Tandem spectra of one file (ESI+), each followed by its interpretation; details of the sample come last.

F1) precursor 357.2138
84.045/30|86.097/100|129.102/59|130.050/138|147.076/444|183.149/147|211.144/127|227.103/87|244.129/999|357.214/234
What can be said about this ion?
Tentatively Ile-Pro-Gln, CCC(C)C(N)C(=O)N1CCCC1C(=O)NC(CCC(N)=O)C(=O)O or a related isomer (C16H28N4O5, [M+H]+). Estimated probability 0.53. Eluted at 0.6 min.
Peak assignments: 86.097: C5H12N+; 129.102: C6H13N2O+; 130.050: C5H8NO3+; 147.076: C5H11N2O3+; 183.149: C10H19N2O+; 211.144: C11H19N2O2+; 227.103: C10H15N2O4+; 244.129: C10H18N3O4+; 357.214: C16H29N4O5+ precursor
Chance of each structure for C16H28N4O5 [M+H]+: 0.38 Ile-Pro-Gln, CCC(C)C(N)C(=O)N1CCCC1C(=O)NC(CCC(N)=O)C(=O)O; 0.20 Leu-Pro-Gln, CC(C)CC(N)C(=O)N1CCCC1C(=O)NC(CCC(N)=O)C(=O)O; 0.42 something else

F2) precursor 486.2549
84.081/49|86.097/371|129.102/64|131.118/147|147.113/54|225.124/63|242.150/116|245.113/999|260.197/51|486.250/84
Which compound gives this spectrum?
Ion formula probably C21H36N5O8+. Estimated probability 0.82. Eluted at 0.7 min.
Peak assignments: 84.081: C5H10N+; 86.097: C5H12N+; 129.102: C6H13N2O+; 131.118: C6H15N2O+; 147.113: C6H15N2O2+; 225.124: C11H17N2O3+; 242.150: C11H20N3O3+; 245.113: C10H17N2O5+; 260.197: C12H26N3O3+

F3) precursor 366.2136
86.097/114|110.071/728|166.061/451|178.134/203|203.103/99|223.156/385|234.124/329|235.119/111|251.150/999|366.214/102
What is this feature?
Tentatively CC(C)CC(N)C(=O)NC(Cc1cnc[nH]1)C(=O)N1CCCC1C(=O)O or a related isomer (C17H27N5O4, [M+H]+). Estimated probability 0.53. Eluted at 0.7 min.
Peak assignments: 86.097: C5H12N+; 110.071: C5H8N3+; 166.061: C7H8N3O2+; 178.134: C10H16N3+; 203.103: C8H15N2O4+; 223.156: C11H19N4O+; 234.124: C12H16N3O2+; 235.119: C11H15N4O2+; 251.150: C12H19N4O2+; 366.214: C17H28N5O4+ precursor
Chance of each structure for C17H27N5O4 [M+H]+: 0.39 CC(C)CC(N)C(=O)NC(Cc1cnc[nH]1)C(=O)N1CCCC1C(=O)O; 0.17 CCC(C)C(N)C(=O)NC(Cc1cnc[nH]1)C(=O)N1CCCC1C(=O)O; 0.44 something else

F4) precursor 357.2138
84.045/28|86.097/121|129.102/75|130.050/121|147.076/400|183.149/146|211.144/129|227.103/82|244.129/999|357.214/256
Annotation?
Tentatively Ile-Pro-Gln, CCC(C)C(N)C(=O)N1CCCC1C(=O)NC(CCC(N)=O)C(=O)O or a related isomer (C16H28N4O5, [M+H]+). Estimated probability 0.51. Eluted at 0.7 min.
Peak assignments: 86.097: C5H12N+; 129.102: C6H13N2O+; 130.050: C5H8NO3+; 147.076: C5H11N2O3+; 183.149: C10H19N2O+; 211.144: C11H19N2O2+; 227.103: C10H15N2O4+; 244.129: C10H18N3O4+; 357.214: C16H29N4O5+ precursor
Chance of each structure for C16H28N4O5 [M+H]+: 0.12 Ile-Pro-Gln, CCC(C)C(N)C(=O)N1CCCC1C(=O)NC(CCC(N)=O)C(=O)O; 0.12 Leu-Pro-Gln, CC(C)CC(N)C(=O)N1CCCC1C(=O)NC(CCC(N)=O)C(=O)O; 0.76 something else

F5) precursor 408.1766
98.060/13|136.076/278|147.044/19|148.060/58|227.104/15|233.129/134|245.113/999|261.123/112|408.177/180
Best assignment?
Likely Tyr-Pro-Glu, NC(Cc1ccc(O)cc1)C(=O)N1CCCC1C(=O)NC(CCC(=O)O)C(=O)O or a close isomer (C19H25N3O7, [M+H]+). Likely class: Polypeptides. Estimated probability 0.77. Eluted at 0.7 min.
Peak assignments: 136.076: C8H10NO+; 148.060: C5H10NO4+; 233.129: C13H17N2O2+; 245.113: C10H17N2O5+; 261.123: C14H17N2O3+; 408.177: C19H26N3O7+ precursor
Chance of each structure for C19H25N3O7 [M+H]+: 0.77 Tyr-Pro-Glu, NC(Cc1ccc(O)cc1)C(=O)N1CCCC1C(=O)NC(CCC(=O)O)C(=O)O; 0.23 something else

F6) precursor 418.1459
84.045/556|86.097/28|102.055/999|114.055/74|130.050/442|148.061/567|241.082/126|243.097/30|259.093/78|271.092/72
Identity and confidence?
C16H24N3O10+; most likely C16H23N3O10 as [M+H]+. No structure assigned. Estimated probability 0.80. Eluted at 0.7 min.
Peak assignments: 84.045: C4H6NO+; 102.055: C4H8NO2+; 114.055: C5H8NO2+; 130.050: C5H8NO3+; 148.061: C5H10NO4+; 241.082: C10H13N2O5+; 259.093: C10H15N2O6+; 271.092: C11H15N2O6+

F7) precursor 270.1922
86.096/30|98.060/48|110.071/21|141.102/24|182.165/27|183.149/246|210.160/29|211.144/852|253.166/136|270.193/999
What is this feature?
Tentatively cyclo(L-Leu-Arg), CC(C)CC1NC(=O)C(CCCNC(=N)N)NC1=O or a related isomer (C12H23N5O2, [M+H]+). Likely class: Carboxylic acids and derivatives. Estimated probability 0.51. Eluted at 0.8 min.
Peak assignments: 98.060: C5H8NO+; 183.149: C10H19N2O+ (loss of C2H5N3O); 211.144: C11H19N2O2+ (loss of CH5N3); 253.166: C12H21N4O2+ (loss of NH3); 270.193: C12H24N5O2+ precursor
Chance of each structure for C12H23N5O2 [M+H]+: 0.36 cyclo(L-Leu-Arg), CC(C)CC1NC(=O)C(CCCNC(=N)N)NC1=O; 0.08 CCC(C)C1NC(=O)C(CCCNC(=N)N)NC1=O (in silico); 0.56 something else

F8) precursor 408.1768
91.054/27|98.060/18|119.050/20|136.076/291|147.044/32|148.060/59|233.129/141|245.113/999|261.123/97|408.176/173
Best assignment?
Likely Tyr-Pro-Glu, NC(Cc1ccc(O)cc1)C(=O)N1CCCC1C(=O)NC(CCC(=O)O)C(=O)O or a close isomer (C19H25N3O7, [M+H]+). Estimated probability 0.77. Eluted at 0.8 min.
Peak assignments: 136.076: C8H10NO+; 148.060: C5H10NO4+; 233.129: C13H17N2O2+; 245.113: C10H17N2O5+; 261.123: C14H17N2O3+; 408.176: C19H26N3O7+ precursor
Chance of each structure for C19H25N3O7 [M+H]+: 0.77 Tyr-Pro-Glu, NC(Cc1ccc(O)cc1)C(=O)N1CCCC1C(=O)NC(CCC(=O)O)C(=O)O; 0.23 something else

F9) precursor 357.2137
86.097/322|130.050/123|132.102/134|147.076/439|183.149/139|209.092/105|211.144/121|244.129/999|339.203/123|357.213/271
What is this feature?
Tentatively Ile-Pro-Gln, CCC(C)C(N)C(=O)N1CCCC1C(=O)NC(CCC(N)=O)C(=O)O or a related isomer (C16H28N4O5, [M+H]+). Estimated probability 0.51. Eluted at 0.8 min.
Peak assignments: 86.097: C5H12N+; 130.050: C5H8NO3+; 132.102: C6H14NO2+; 147.076: C5H11N2O3+; 183.149: C10H19N2O+; 209.092: C10H13N2O3+; 211.144: C11H19N2O2+; 244.129: C10H18N3O4+; 339.203: C16H27N4O4+ (loss of H2O); 357.213: C16H29N4O5+ precursor
Chance of each structure for C16H28N4O5 [M+H]+: 0.13 Ile-Pro-Gln, CCC(C)C(N)C(=O)N1CCCC1C(=O)NC(CCC(N)=O)C(=O)O; 0.12 Leu-Pro-Gln, CC(C)CC(N)C(=O)N1CCCC1C(=O)NC(CCC(N)=O)C(=O)O; 0.75 something else

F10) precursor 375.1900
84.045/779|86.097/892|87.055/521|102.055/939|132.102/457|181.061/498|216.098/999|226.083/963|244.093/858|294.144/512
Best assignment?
Tentatively Asn-Glu-Ile, CCC(C)C(NC(=O)C(CCC(=O)O)NC(=O)C(N)CC(N)=O)C(=O)O or a related isomer (C15H26N4O7, [M+H]+). Estimated probability 0.52. Eluted at 0.8 min.
Peak assignments: 84.045: C4H6NO+; 86.097: C5H12N+; 87.055: C3H7N2O+; 102.055: C4H8NO2+; 132.102: C6H14NO2+; 181.061: C8H9N2O3+; 216.098: C8H14N3O4+; 226.083: C9H12N3O4+; 244.093: C9H14N3O5+; 294.144: C14H20N3O4+ (loss of CH7NO3)
Chance of each structure for C15H26N4O7 [M+H]+: 0.34 Asn-Glu-Ile, CCC(C)C(NC(=O)C(CCC(=O)O)NC(=O)C(N)CC(N)=O)C(=O)O; 0.03 Asn-Glu-Leu, CC(C)CC(NC(=O)C(CCC(=O)O)NC(=O)C(N)CC(N)=O)C(=O)O; 0.63 something else

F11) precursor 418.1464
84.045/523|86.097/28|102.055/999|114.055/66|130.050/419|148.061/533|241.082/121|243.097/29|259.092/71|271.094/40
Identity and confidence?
C16H24N3O10+; most likely C16H23N3O10 as [M+H]+. No structure assigned. Estimated probability 0.80. Eluted at 0.8 min.
Peak assignments: 84.045: C4H6NO+; 102.055: C4H8NO2+; 114.055: C5H8NO2+; 130.050: C5H8NO3+; 148.061: C5H10NO4+; 241.082: C10H13N2O5+; 259.092: C10H15N2O6+; 271.094: C11H15N2O6+

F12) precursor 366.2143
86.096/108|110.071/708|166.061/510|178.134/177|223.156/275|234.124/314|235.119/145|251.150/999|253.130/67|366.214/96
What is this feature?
Tentatively CC(C)CC(N)C(=O)NC(Cc1cnc[nH]1)C(=O)N1CCCC1C(=O)O or a related isomer (C17H27N5O4, [M+H]+). Estimated probability 0.53. Eluted at 0.9 min.
Peak assignments: 86.096: C5H12N+; 110.071: C5H8N3+; 166.061: C7H8N3O2+; 178.134: C10H16N3+; 223.156: C11H19N4O+; 234.124: C12H16N3O2+; 235.119: C11H15N4O2+; 251.150: C12H19N4O2+; 253.130: C11H17N4O3+; 366.214: C17H28N5O4+ precursor
Chance of each structure for C17H27N5O4 [M+H]+: 0.39 CC(C)CC(N)C(=O)NC(Cc1cnc[nH]1)C(=O)N1CCCC1C(=O)O; 0.17 CCC(C)C(N)C(=O)NC(Cc1cnc[nH]1)C(=O)N1CCCC1C(=O)O; 0.44 something else

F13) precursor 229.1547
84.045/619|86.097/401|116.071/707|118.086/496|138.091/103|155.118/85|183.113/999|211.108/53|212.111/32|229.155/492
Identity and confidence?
Ion formula probably C11H21N2O3+. Estimated probability 0.83. Eluted at 0.9 min.
Peak assignments: 84.045: C4H6NO+; 86.097: C5H12N+; 116.071: C5H10NO2+; 118.086: C5H12NO2+; 138.091: C8H12NO+ (loss of C3H9NO2); 155.118: C8H15N2O+ (loss of C3H6O2); 183.113: C9H15N2O2+ (loss of C2H6O); 229.155: C11H21N2O3+ precursor

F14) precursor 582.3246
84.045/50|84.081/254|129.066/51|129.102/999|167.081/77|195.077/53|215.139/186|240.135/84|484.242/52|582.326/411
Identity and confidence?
C26H44N7O8+; most likely C26H43N7O8 as [M+H]+. No structure assigned. A better scan would help confirm this. Estimated probability 0.86. Eluted at 0.9 min.
Peak assignments: 84.045: C4H6NO+; 84.081: C5H10N+; 129.066: C5H9N2O2+; 129.102: C6H13N2O+; 167.081: C8H11N2O2+; 195.077: C9H11N2O3+; 215.139: C10H19N2O3+; 240.135: C11H18N3O3+; 484.242: C21H34N5O8+ (loss of C5H10N2); 582.326: C26H44N7O8+ precursor
Chance of each structure for C26H43N7O8 [M+H]+: 0.17 CC(C)C(NC(=O)C1CCCN1C(=O)C(CCCCN)NC(=O)C(CCC(N)=O)NC(=O)C1CCC(=O)N1)C(=O)O (in silico); 0.83 something else

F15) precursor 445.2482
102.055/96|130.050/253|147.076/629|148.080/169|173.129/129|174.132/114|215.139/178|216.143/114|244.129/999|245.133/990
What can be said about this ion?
Small ions: 173.129 C8H17N2O2+, 147.076 C5H11N2O3+, 130.050 C5H8NO3+, 102.055 C4H8NO2+. Candidate ion formulas, none certain: C20H37N4O5S+ (84% of fragment height). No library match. Eluted at 0.9 min.

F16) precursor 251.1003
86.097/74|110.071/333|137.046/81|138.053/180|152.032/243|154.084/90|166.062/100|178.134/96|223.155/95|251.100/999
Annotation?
C10H16N2NaO4+; most likely C10H16N2O4 as [M+Na]+. No structure assigned. Likely class: Carboxylic acids and derivatives. Estimated probability 0.79. Eluted at 0.9 min.
Peak assignments: 86.097: C5H12N+; 138.053: C5H9NNaO2+; 152.032: C5H7NNaO3+ (loss of C5H9NO); 154.084: C6H13NNaO2+ (loss of C4H3NO2); 251.100: C10H16N2NaO4+ precursor

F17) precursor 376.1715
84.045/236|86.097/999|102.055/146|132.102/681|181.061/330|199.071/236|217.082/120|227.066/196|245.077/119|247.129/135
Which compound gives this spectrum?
Tentatively Glu-Asp-Ile, CCC(C)C(NC(=O)C(CC(=O)O)NC(=O)C(N)CCC(=O)O)C(=O)O or a related isomer (C15H25N3O8, [M+H]+). Estimated probability 0.52. Eluted at 0.9 min.
Peak assignments: 84.045: C4H6NO+; 86.097: C5H12N+; 102.055: C4H8NO2+; 132.102: C6H14NO2+; 181.061: C8H9N2O3+; 199.071: C8H11N2O4+; 217.082: C8H13N2O5+; 227.066: C9H11N2O5+; 245.077: C9H13N2O6+; 247.129: C10H19N2O5+
Chance of each structure for C15H25N3O8 [M+H]+: 0.28 Glu-Asp-Ile, CCC(C)C(NC(=O)C(CC(=O)O)NC(=O)C(N)CCC(=O)O)C(=O)O; 0.05 Glu-Asp-Leu, CC(C)CC(NC(=O)C(CC(=O)O)NC(=O)C(N)CCC(=O)O)C(=O)O; 0.67 something else

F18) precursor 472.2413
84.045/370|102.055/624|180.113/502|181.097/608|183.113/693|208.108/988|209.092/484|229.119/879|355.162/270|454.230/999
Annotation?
C20H34N5O8+; most likely C20H33N5O8 as [M+H]+. No structure assigned. Estimated probability 0.72. Eluted at 0.9 min.
Peak assignments: 84.045: C4H6NO+; 102.055: C4H8NO2+; 180.113: C9H14N3O+; 181.097: C9H13N2O2+; 183.113: C9H15N2O2+; 208.108: C10H14N3O2+; 209.092: C10H13N2O3+; 229.119: C10H17N2O4+; 355.162: C15H23N4O6+; 454.230: C20H32N5O7+ (loss of H2O)
Chance of each structure for C20H33N5O8 [M+H]+: 0.13 CC(C)C(NC(=O)C(CCC(=O)O)NC(=O)C1CCCN1C(=O)C(N)CCC(N)=O)C(=O)O (in silico); 0.03 CC(C)C(NC(=O)C(CCC(=O)O)NC(=O)C(CCC(N)=O)NC(=O)C1CCCN1)C(=O)O (in silico); 0.84 something else

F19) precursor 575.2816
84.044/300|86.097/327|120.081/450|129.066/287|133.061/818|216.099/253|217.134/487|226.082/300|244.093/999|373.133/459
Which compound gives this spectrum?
Small ions: 129.066 C5H9N2O2+, 120.081 C8H10N+, 86.097 C5H12N+, 84.044 C4H6NO+. No confident formula. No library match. Eluted at 1.0 min.

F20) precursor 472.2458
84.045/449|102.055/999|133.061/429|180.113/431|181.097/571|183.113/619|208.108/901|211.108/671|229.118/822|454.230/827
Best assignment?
Small ions: 102.055 C4H8NO2+, 84.045 C4H6NO+. No confident formula. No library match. Eluted at 1.0 min.

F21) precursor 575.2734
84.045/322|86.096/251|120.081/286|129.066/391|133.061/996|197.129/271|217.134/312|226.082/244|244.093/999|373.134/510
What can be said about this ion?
Small ions: 129.066 C5H9N2O2+, 120.081 C8H10N+, 86.096 C5H12N+, 84.045 C4H6NO+. No confident formula. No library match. Eluted at 1.0 min.

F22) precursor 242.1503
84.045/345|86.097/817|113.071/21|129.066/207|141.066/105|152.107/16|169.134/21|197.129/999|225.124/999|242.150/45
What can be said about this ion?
Tentatively CC(C)CC1NC(=O)C(CCC(N)=O)NC1=O or a related isomer (C11H19N3O3, [M+H]+). Estimated probability 0.64. Eluted at 1.1 min.
Peak assignments: 84.045: C4H6NO+; 86.097: C5H12N+; 129.066: C5H9N2O2+; 141.066: C6H9N2O2+; 197.129: C10H17N2O2+ (loss of CH3NO); 225.124: C11H17N2O3+ (loss of NH3); 242.150: C11H20N3O3+ precursor
Chance of each structure for C11H19N3O3 [M+H]+: 0.64 CC(C)CC1NC(=O)C(CCC(N)=O)NC1=O; 0.03 3-(5-butan-2-yl-3,6-dioxopiperazin-2-yl)propanamide, CCC(C)C1NC(=O)C(CCC(N)=O)NC1=O (in silico); 0.33 something else

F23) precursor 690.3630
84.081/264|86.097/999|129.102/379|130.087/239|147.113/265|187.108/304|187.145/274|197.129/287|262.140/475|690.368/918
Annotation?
Small ions: 147.113 C6H15N2O2+, 130.087 C6H12NO2+, 129.102 C6H13N2O+, 86.097 C5H12N+, 84.081 C5H10N+. No confident formula. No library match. Eluted at 1.1 min.

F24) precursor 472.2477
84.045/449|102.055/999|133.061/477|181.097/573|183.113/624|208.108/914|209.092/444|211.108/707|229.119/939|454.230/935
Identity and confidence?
Small ions: 102.055 C4H8NO2+, 84.045 C4H6NO+. No confident formula. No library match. Eluted at 1.2 min.

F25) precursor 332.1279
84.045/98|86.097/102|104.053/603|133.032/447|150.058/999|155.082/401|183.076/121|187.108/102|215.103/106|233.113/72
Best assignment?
Tentatively Glu-Ala-Met, CSCCC(NC(=O)C(C)NC(=O)C(N)CCC(=O)O)C(=O)O or a related isomer (C13H23N3O6S, [M+H-H2O]+). Estimated probability 0.50. Eluted at 1.2 min.
Peak assignments: 84.045: C4H6NO+; 86.097: C5H12N+; 104.053: C4H10NS+; 133.032: C5H9O2S+; 150.058: C5H12NO2S+; 155.082: C7H11N2O2+; 183.076: C8H11N2O3+; 187.108: C8H15N2O3+; 215.103: C9H15N2O4+; 233.113: C9H17N2O5+ (loss of C4H5NS)
Chance of each structure: 0.29 Glu-Ala-Met, CSCCC(NC(=O)C(C)NC(=O)C(N)CCC(=O)O)C(=O)O as [M+H-H2O]+; 0.10 CSCCC(NC(=O)C(C)NC(=O)C1CCC(=O)N1)C(=O)O as [M+H]+ (in silico); 0.61 something else

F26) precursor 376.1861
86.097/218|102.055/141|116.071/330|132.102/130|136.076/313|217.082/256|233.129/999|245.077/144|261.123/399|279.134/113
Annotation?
C19H26N3O5+; most likely C19H25N3O5 as [M+H]+. No structure assigned. A better scan would help confirm this. Estimated probability 0.77. Eluted at 1.2 min.
Peak assignments: 86.097: C5H12N+; 102.055: C4H8NO2+; 116.071: C5H10NO2+; 132.102: C6H14NO2+; 136.076: C8H10NO+; 217.082: C8H13N2O5+; 233.129: C13H17N2O2+; 261.123: C14H17N2O3+; 279.134: C14H19N2O4+ (loss of C5H7NO)
Chance of each structure for C19H25N3O5 [M+H]+: 0.47 Pro-Tyr-Pro, O=C(NC(Cc1ccc(O)cc1)C(=O)N1CCCC1C(=O)O)C1CCCN1; 0.53 something else

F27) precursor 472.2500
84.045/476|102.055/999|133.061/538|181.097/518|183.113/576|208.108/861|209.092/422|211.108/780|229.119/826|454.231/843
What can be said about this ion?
Small ions: 102.055 C4H8NO2+, 84.045 C4H6NO+. No confident formula. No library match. Eluted at 1.2 min.

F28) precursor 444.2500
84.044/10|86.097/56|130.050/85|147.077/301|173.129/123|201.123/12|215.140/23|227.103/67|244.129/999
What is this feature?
Candidate ion formulas, none certain: C24H34N3O5+ (100% of fragment height). If right, neutral C24H33N3O5, [M+H]+. Under C24H34N3O5+: main product ions: 244.129 C10H18N3O4+, 227.103 C10H15N2O4+, 173.129 C8H17N2O2+, 147.077 C5H11N2O3+, 130.050 C5H8NO3+, 86.097 C5H12N+. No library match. Eluted at 1.2 min.

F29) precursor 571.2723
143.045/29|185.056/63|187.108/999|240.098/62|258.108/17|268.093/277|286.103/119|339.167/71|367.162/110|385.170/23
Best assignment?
C24H39N6O10+; most likely C24H38N6O10 as [M+H]+. No structure assigned. Estimated probability 0.83. Eluted at 1.2 min.
Peak assignments: 185.056: C7H9N2O4+; 187.108: C8H15N2O3+; 240.098: C10H14N3O4+; 268.093: C11H14N3O5+; 286.103: C11H16N3O6+; 339.167: C15H23N4O5+

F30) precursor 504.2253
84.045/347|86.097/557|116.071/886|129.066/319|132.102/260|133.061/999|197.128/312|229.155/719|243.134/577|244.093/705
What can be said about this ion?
Small ions: 132.102 C6H14NO2+, 129.066 C5H9N2O2+, 116.071 C5H10NO2+, 86.097 C5H12N+, 84.045 C4H6NO+. Candidate ion formulas, none certain: C27H30N5O5+ (90% of fragment height). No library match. Eluted at 1.2 min.

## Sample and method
Listed for the study as a whole: Pseudomonas, Bacillus
Acquired on: Q Exactive
Sample: genotype: wild type; time: 24 h; medium: LB agar
Project: Pseud Bac timecourse 2
Repository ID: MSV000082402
